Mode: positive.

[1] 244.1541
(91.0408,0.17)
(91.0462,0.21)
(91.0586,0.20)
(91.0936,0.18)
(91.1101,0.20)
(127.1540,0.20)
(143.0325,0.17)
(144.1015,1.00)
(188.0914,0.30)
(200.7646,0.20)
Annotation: Composition C12H22NO4+; not identified further. Much of the strong signal is not assigned to this ion. RT = 7.4 min

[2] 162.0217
(74.0055,0.57) = C2H4NS+ (C3H4O3 lost)
(90.9882,0.28)
(91.0082,0.13)
(91.0142,0.12)
(91.0825,0.15)
(116.0160,0.23) = C4H6NOS+ (CH2O2 lost)
(120.0109,0.33) = C3H6NO2S+ (C2H2O lost)
(120.9949,1.00) = C3H5O3S+ (C2H3N lost)
(127.0805,0.12)
(144.0438,0.16)
Annotation: Best ion formula, uncertain: C5H8NO3S+. (p = 0.84). RT = 3.1 min

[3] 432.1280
(132.0446,0.04) = C8H6NO+
(143.0266,0.04)
(150.0546,0.72) = C8H8NO2+
(189.8835,0.05)
(189.9591,0.05)
(190.0695,0.05)
(200.7715,0.06)
(256.0961,1.00) = C15H14NO3+ (C6H8O6 lost)
(262.8298,0.04)
(326.0863,0.93) = C14H16NO8+ (C7H6O lost)
Annotation: Best ion formula, uncertain: C21H22NO9+. (p = 0.56). RT = 6.6 min

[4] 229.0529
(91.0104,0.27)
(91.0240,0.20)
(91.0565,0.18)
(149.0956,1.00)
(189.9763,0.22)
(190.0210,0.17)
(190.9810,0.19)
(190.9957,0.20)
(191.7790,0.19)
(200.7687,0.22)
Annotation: Losses from the precursor: SO3 to 149.0956. RT = 5.7 min

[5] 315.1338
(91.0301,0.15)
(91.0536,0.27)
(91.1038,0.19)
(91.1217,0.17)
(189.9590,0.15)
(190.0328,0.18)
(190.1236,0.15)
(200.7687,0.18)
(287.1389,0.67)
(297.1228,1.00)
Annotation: C17H19N2O4+; most likely C17H18N2O4 as [M+H]+. No structure assigned. RT = 7.3 min

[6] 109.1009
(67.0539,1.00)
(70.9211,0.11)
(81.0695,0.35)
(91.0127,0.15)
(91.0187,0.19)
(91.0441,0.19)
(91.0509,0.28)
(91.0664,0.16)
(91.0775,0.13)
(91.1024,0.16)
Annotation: Best ion formula, uncertain: C8H13+. Much of the strong signal is not assigned to this ion. RT = 6.9 min

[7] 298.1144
(91.0218,0.13)
(91.0297,0.09) = C5H3N2+
(91.0569,0.13)
(91.0730,0.10)
(91.0846,0.10)
(166.0718,1.00) = C6H8N5O+ (C5H8O4 lost)
(189.9485,0.11)
(190.0056,0.09)
(200.7694,0.11)
(262.8149,0.09)
Annotation: Best ion formula, uncertain: C11H16N5O5+. Likely class: Purine nucleosides. (p = 0.85). RT = 1.6 min

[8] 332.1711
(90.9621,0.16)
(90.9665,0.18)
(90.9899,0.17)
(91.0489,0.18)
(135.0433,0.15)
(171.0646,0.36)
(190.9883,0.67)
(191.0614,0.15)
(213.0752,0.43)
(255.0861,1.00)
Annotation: Unassigned. RT = 3.3 min

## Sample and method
Sample origin: Homo sapiens
Instrument: LTQ Orbitrap
Study design: Postprandial urine metabolomics in a randomized, single-blinded, two-arm trial of bilberry (Vaccinium myrtillus) and blueberry (Vaccinium corymbosum) supplements. Urine was collected at baseline and several times after intake to follow metabolite kinetics. The data were used to test feature-based molecular networking with nutrition-specific spectral libraries.
Sample: material: urine; method: positive ionization, DDA, LTQ Orbitrap; time: 0 min; treatment: blueberry (Vaccinium corymbosum) supplement
Project: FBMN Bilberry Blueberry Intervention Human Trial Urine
